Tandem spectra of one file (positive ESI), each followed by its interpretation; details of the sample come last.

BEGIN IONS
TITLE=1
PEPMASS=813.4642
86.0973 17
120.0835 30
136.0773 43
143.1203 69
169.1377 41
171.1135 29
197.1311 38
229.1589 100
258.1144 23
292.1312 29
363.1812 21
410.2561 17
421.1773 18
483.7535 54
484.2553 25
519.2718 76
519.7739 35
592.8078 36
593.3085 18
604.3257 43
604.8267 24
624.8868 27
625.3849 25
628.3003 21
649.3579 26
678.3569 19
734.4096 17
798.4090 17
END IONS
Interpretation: Fragments with one fitting formula: 86.0973 C5H12N+. RT = 316 s

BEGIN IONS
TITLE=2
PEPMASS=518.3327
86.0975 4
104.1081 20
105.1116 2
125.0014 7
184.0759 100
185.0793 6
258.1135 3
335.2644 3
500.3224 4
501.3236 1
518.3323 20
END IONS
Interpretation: Ranked ion formulas (unconfirmed): C26H48NO9+ (score 0.87, explains 87%). The first would be C26H47NO9 as [M+H]+. Under C26H48NO9+: assigned ions: 184.0759 C12H10NO+, 104.1081 C5H14NO+. RT = 391 s

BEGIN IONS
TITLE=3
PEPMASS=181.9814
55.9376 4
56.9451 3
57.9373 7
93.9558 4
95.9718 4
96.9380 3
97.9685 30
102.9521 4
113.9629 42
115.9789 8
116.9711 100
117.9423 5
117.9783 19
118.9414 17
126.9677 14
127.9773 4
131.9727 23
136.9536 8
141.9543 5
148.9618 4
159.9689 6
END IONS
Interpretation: Likely inorganic or metal-containing ion. Confidence 0.80. RT = 795 s

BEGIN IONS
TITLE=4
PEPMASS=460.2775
91.0562 2
105.0723 1
107.0862 12 C8H11+
108.0902 2
111.0458 5
119.0866 100
120.0903 10
129.0562 6
133.0662 5
135.0822 58
136.0851 8
147.0671 4
281.1425 4
415.2192 5 C19H37NaO6P+ loss of C2H7N
416.2257 2
END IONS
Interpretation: Ion C21H44NNaO6P+, likely [M+Na]+ of C21H44NO6P; structure open. Another ion of the same compound would help confirm this. Confidence 0.83. RT = 378 s

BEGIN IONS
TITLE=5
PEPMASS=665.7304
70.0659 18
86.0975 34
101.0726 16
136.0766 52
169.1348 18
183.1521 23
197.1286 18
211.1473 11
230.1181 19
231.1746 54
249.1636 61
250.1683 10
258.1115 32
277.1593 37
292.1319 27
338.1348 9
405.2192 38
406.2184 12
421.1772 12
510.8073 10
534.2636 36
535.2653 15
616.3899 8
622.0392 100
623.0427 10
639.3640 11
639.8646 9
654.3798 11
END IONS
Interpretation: Fragments with one fitting formula: 86.0975 C5H12N+, 70.0659 C4H8N+. RT = 298 s

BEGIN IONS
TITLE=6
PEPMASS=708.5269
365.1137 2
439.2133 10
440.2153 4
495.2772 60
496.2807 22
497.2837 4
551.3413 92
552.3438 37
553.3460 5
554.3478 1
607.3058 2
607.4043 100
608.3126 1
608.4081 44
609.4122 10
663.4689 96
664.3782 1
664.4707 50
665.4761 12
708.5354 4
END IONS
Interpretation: Ranked ion formulas (unconfirmed): C37H74NO11+ (score 0.26, explains 84%). Neutral losses: C2H7N to 663.4689. RT = 707 s

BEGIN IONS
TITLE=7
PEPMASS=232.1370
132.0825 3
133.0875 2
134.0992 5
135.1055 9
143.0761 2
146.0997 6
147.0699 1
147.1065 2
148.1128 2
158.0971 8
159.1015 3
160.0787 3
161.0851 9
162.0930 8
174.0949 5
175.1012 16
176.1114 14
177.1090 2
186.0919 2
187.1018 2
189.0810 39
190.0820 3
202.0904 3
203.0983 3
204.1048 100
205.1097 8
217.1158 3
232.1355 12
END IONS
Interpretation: Ranked ion formulas (unconfirmed): C11H22NO2S+ (score 0.83, explains 77%). The first would be C11H21NO2S as [M+H]+. Under C11H22NO2S+: fragment formulas: 204.1048 C9H18NO2S+, 176.1114 C8H18NOS+, 174.0949 C8H16NOS+, 162.0930 C7H16NOS+, 146.0997 C7H16NS+, 134.0992 C6H16NS+. Neutral losses: C2H4 to 204.1048. RT = 316 s

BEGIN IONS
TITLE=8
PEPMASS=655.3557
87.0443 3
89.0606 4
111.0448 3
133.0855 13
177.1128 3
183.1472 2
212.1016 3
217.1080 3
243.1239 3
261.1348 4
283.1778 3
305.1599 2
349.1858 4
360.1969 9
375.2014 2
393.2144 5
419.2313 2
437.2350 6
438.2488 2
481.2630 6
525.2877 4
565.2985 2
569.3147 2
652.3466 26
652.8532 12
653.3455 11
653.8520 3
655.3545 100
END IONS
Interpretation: Fragments with one fitting formula: 111.0448 C6H7O2+, 89.0606 C4H9O2+, 87.0443 C4H7O2+. RT = 264 s

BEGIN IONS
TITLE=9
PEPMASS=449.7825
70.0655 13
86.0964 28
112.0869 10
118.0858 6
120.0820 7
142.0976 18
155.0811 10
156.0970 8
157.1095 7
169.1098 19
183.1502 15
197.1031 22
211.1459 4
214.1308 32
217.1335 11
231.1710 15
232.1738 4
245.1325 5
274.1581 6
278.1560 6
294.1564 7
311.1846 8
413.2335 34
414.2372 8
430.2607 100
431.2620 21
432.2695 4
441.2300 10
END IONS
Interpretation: Fragments with one fitting formula: 118.0858 C5H12NO2+, 86.0964 C5H12N+, 70.0655 C4H8N+. RT = 272 s

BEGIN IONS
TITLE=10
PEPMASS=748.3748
104.0522 7 C4H10NS+
141.0627 4
159.0942 7 C7H15N2S+
175.1087 4
183.1497 47 C10H19N2O+
184.1527 6
185.0913 14 C8H13N2O3+
188.0681 8 C7H6N7+
203.1032 6
205.0982 17
211.1440 66 C11H19N2O2+
212.1433 4
229.1579 5 C16H21O+
314.1211 9
316.1332 10
318.1844 15
319.1892 5
334.1407 8
342.1847 10
343.1903 5
403.2039 5
415.2368 100
416.2388 28
431.1987 10
544.2805 9
546.2761 15
547.2814 5
748.3817 13
END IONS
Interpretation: Tentatively CSCCC(NC(=O)C(NC(=O)C(N)C(C)O)C(C)O)C(=O)N1CCCC1C(=O)NC(CC(C)C)C(=O)NC(Cc1c[nH]c2ccccc12)C(=O)O or a related isomer (C35H53N7O9S, [M+H]+). Class: Carboxylic acids and derivatives. Confidence 0.56. RT = 266 s.
Candidates for C35H53N7O9S [M+H]+, with the chance of each: CSCCC(NC(=O)C(NC(=O)C(N)C(C)O)C(C)O)C(=O)N1CCCC1C(=O)NC(CC(C)C)C(=O)NC(Cc1c[nH]c2ccccc12)C(=O)O: 56% | CCC(C)C(NC(=O)C1CCCN1C(=O)C(CCSC)NC(=O)C(NC(=O)C(N)C(C)O)C(C)O)C(=O)NC(Cc1c[nH]c2ccccc12)C(=O)O (in silico): 5% | something else: 39%

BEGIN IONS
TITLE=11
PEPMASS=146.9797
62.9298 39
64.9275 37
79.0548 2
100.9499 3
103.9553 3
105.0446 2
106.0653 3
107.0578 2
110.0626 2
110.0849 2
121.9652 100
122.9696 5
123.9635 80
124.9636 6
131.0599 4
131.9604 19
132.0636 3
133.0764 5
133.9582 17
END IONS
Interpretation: Likely inorganic or metal-containing ion. Confidence 0.80. RT = 789 s

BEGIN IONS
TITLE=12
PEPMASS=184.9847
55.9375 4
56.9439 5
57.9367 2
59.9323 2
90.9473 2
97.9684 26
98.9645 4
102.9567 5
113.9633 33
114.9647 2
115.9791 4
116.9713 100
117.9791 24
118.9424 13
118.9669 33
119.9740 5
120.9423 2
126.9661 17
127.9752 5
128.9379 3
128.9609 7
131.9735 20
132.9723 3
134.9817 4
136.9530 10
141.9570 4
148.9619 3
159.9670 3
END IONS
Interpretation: Likely inorganic or metal-containing ion. Confidence 0.80. RT = 796 s

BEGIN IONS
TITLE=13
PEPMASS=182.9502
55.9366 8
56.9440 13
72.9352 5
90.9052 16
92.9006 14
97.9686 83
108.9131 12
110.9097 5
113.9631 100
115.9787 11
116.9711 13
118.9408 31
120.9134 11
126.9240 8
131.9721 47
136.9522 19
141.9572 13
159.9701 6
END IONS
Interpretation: Likely inorganic or metal-containing ion. Confidence 0.80. RT = 808 s

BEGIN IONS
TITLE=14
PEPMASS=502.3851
89.0618 22
121.0671 56
133.0867 58
147.0801 15 C10H11O+
165.0944 58
247.2128 75
248.2158 18
291.2381 100
315.1913 19
359.2167 58
END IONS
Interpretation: Tentative composition C31H52NO4+. A better scan would help confirm this. Confidence 0.71. RT = 461 s

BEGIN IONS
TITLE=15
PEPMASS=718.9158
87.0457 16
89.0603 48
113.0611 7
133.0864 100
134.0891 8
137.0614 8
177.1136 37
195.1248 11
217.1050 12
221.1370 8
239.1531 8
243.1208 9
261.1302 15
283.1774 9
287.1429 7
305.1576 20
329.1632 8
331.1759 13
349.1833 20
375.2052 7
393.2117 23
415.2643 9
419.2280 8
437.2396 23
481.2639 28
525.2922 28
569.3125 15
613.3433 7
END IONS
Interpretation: Fragments with one fitting formula: 89.0603 C4H9O2+. RT = 270 s

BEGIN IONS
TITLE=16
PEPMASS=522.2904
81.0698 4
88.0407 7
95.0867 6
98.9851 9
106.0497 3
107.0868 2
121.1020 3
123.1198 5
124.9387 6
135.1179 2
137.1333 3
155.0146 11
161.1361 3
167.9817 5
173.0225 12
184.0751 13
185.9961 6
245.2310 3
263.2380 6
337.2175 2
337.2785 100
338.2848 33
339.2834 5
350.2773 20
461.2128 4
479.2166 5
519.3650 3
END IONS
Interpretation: Tentative composition C24H44NO11+. The call may need more than this one scan. RT = 401 s

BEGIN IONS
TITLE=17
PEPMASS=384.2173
86.0961 6 C5H12N+
102.0908 3
104.1070 19 C5H14NO+
125.0005 17 C2H6O4P+
127.1140 2
184.0740 100
185.0758 5
201.1178 2
201.1473 11 C11H21O3+
258.1133 4
384.2196 11
END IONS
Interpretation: A weak lead: LPC 8:0, C16H34NO7P, [M+H]+. Confidence 0.60. RT = 269 s

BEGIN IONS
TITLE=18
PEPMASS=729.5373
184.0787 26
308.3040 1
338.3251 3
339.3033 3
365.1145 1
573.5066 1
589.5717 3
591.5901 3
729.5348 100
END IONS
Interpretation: Tentative composition C41H78O8P+. A better scan would help confirm this. RT = 572 s

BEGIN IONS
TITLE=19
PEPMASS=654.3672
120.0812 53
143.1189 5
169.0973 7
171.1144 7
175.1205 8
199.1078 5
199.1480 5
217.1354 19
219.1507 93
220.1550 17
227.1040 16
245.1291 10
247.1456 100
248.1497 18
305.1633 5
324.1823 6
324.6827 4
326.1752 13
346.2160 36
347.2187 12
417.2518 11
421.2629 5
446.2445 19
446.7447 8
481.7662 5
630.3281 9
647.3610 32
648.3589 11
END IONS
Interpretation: Fragments with one fitting formula: 143.1189 C7H15N2O+, 120.0812 C8H10N+. RT = 282 s

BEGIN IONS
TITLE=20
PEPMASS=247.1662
83.0598 3
107.0603 5 C6H7N2+
124.0862 100 C6H10N3+
125.0895 5
148.0867 28 C8H10N3+ loss of C4H9N3
149.0876 1
165.1114 10
189.1114 3
206.1380 1
END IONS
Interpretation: Tentative composition C12H19N6+. Confidence 0.74. RT = 791 s

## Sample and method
Source given for the study: food metagenome
Mass spectrometer: maXis
Study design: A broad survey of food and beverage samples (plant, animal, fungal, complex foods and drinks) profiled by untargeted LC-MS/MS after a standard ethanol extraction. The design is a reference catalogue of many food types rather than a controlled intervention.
Sample metadata: method: C18 reverse phase UHPLC, ESI positive, Bruker maXis impact HD; extract: ethanol-water (9:1); food category: food_source_plant; material: Infant_formula_NFS; setting: liquid
Project: GFOP - Food - Beverage - Data set 1
MassIVE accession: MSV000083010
